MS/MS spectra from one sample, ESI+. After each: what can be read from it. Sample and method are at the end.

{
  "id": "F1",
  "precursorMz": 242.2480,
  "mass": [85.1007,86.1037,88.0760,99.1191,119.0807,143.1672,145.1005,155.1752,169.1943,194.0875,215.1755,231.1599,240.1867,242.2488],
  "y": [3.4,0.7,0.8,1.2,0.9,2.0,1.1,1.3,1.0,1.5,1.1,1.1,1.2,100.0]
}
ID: Tentative composition C15H32NO+. RT 7.0 min.

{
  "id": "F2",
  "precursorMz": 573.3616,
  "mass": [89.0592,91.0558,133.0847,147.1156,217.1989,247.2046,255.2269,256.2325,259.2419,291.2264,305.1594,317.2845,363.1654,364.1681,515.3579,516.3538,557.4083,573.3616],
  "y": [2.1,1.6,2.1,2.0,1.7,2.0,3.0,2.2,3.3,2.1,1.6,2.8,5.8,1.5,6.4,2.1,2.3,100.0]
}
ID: The ion is C28H54NaO10+. This scan alone may not settle the call. RT 6.9 min.

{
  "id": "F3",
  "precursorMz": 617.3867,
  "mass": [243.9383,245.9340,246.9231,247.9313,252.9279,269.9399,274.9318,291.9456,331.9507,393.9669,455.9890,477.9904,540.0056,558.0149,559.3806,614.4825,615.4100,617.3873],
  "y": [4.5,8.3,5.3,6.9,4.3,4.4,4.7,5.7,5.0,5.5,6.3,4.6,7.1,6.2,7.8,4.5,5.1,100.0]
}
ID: Tentative composition C30H58NaO11+. This scan alone may not settle the call. RT 6.9 min.

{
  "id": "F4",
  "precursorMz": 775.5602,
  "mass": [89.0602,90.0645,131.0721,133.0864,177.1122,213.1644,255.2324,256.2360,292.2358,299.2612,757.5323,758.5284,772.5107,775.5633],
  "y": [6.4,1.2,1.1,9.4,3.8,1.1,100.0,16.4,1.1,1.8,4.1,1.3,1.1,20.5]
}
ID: Tentative composition C39H81O14+. The selected precursor is its M+2 isotope peak. RT 6.9 min.

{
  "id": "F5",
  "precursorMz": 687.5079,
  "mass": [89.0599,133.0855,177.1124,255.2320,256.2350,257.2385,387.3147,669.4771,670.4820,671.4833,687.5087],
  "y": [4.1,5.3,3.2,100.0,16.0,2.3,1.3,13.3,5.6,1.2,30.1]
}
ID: Tentative composition C35H73O12+. The selected precursor is its M+2 isotope peak. RT 6.9 min.

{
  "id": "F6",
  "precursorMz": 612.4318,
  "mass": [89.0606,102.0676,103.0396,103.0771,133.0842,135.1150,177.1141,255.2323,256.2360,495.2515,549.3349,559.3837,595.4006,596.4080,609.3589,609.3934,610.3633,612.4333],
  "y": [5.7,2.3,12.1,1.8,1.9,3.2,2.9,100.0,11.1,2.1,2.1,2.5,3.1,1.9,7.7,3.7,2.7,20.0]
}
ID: Ion C30H62NO11+, likely [M+NH4]+ of C30H58O11; structure open. Another ion of the same compound would help confirm this. RT 6.9 min.
Fragment ions: 89.0606 C4H9O2+ | 103.0396 C4H7O3+ | 255.2323 C16H31O2+ | 612.4333 C30H62NO11+ (precursor)

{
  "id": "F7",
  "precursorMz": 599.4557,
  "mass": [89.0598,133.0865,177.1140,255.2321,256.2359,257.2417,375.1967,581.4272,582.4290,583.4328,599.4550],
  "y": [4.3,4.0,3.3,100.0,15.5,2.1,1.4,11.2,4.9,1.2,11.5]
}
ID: Tentative composition C40H59N2O2+. The call may need more than this one scan. RT 6.9 min.
Fragment ions: 255.2321 C16H31O2+ | 599.4550 C40H59N2O2+ (precursor)
Ranked candidates for C20H29NO [2M+H]+: 2-Undecyl-4(1H)-quinolinone, CCCCCCCCCCCc1cc(=O)c2ccccc2[nH]1 (0.30) | not listed (0.70)

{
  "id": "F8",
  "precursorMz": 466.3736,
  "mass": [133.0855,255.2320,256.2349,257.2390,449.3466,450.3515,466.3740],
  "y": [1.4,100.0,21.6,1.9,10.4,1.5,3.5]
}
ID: [M+NH4]+ of C24H48O7; a weak lead is CCCCCCCCCCCCCC(=O)OCCOCCOCCOCCOCCO or something close to it. RT 7.0 min.
Fragment ions: 255.2320 C16H31O2+ | 449.3466 C24H49O7+ (NH3 lost) | 466.3740 C24H52NO7+ (precursor)
Ranked candidates for C24H48O7 [M+NH4]+: CCCCCCCCCCCCCC(=O)OCCOCCOCCOCCOCCO (0.67) | not listed (0.33)

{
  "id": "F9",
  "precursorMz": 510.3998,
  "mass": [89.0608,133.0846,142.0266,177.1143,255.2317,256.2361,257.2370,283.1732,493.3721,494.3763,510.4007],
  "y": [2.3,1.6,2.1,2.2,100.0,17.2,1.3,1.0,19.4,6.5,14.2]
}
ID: [M+NH4]+ of C26H52O8; a weak lead is CCCCCCCCCCCCCC(=O)OCCOCCOCCOCCOCCOCCO or something close to it. RT 7.0 min.
Fragment ions: 255.2317 C16H31O2+ | 510.4007 C26H56NO8+ (precursor)
Ranked candidates for C26H52O8 [M+NH4]+: CCCCCCCCCCCCCC(=O)OCCOCCOCCOCCOCCOCCO (0.60) | not listed (0.40)

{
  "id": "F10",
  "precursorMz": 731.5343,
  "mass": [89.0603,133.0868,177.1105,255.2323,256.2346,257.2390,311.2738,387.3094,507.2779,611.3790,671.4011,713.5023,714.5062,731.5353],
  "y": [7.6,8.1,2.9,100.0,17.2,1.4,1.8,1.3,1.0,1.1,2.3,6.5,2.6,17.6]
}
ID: Fragments with one fitting formula: 133.0868 C6H13O3+, 89.0603 C4H9O2+. Candidate ion formulas, none certain: C39H76N2O8P+, score 0.65. Top candidate: [M+H]+ of C39H75N2O8P. RT 6.9 min.

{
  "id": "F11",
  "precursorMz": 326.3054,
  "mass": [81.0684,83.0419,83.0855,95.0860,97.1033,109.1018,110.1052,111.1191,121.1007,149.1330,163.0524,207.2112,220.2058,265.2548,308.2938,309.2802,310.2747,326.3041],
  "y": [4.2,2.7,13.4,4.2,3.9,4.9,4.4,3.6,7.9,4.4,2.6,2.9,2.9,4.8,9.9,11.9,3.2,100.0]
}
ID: Tentatively the lipid NAE 18:1 (C20H39NO2, [M+H]+). RT 6.9 min.

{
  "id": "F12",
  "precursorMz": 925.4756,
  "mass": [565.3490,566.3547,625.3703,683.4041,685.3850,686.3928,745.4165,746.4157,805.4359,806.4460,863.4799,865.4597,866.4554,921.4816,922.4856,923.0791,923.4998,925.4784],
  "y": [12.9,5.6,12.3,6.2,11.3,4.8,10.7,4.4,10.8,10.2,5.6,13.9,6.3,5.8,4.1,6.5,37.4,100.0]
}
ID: Tentative composition C45H74NaO18+. This scan alone may not settle the call. RT 6.8 min.
Fragment ions: 565.3490 C33H50NaO6+ | 625.3703 C35H54NaO8+ | 683.4041 C36H59O12+ | 745.4165 C39H62NaO12+ (C6H12O6 lost) | 863.4799 C44H72NaO15+ (CH2O3 lost) | 925.4784 C45H74NaO18+ (precursor)

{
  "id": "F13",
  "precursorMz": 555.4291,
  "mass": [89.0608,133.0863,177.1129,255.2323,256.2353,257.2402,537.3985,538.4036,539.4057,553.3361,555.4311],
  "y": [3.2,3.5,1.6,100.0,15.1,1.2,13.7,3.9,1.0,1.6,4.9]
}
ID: Tentative composition C29H61O9+. The selected precursor is its M+2 isotope peak. RT 6.9 min.

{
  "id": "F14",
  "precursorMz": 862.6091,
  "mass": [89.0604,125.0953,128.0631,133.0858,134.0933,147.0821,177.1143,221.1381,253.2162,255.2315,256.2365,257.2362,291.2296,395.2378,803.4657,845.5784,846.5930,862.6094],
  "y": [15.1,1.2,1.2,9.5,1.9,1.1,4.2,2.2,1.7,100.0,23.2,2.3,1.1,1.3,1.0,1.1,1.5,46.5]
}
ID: Likely CCCCCCCCCCCCCC(=O)OCCOCCOCCOCCOCCOCCOCCOCCOCCOCCOCCOCCOCCOCCO or a close isomer (C42H84O16, [M+NH4]+). Class: Fatty Acyls. RT 6.8 min.
Fragment ions: 89.0604 C4H9O2+ | 133.0858 C6H13O3+ | 255.2315 C16H31O2+ | 862.6094 C42H88NO16+ (precursor)
Ranked candidates for C42H84O16 [M+NH4]+: CCCCCCCCCCCCCC(=O)OCCOCCOCCOCCOCCOCCOCCOCCOCCOCCOCCOCCOCCOCCO (0.78) | not listed (0.22)

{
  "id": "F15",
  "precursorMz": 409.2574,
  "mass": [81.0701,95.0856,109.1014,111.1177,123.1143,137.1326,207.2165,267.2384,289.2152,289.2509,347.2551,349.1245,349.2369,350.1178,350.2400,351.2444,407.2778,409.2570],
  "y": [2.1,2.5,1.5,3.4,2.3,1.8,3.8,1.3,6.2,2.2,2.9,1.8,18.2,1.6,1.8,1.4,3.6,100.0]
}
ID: Tentative composition C23H37O6+. This scan alone may not settle the call. RT 6.9 min.
Fragment ions: 81.0701 C6H9+ | 95.0856 C7H11+ | 109.1014 C8H13+ | 111.1177 C8H15+ | 137.1326 C10H17+ | 349.2369 C21H33O4+ (C2H4O2 lost) | 409.2570 C23H37O6+ (precursor)

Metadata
Sample origin: Homo sapiens
Acquired on: maXis impact HD
Material: stool (fecal swab)
Extract: 90% ethanol-water
Method: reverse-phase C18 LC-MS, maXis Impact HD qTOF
Data set: American Gut Phase 1 - Metabolomics
Keywords: human, stool, fecal, metabolome
Repository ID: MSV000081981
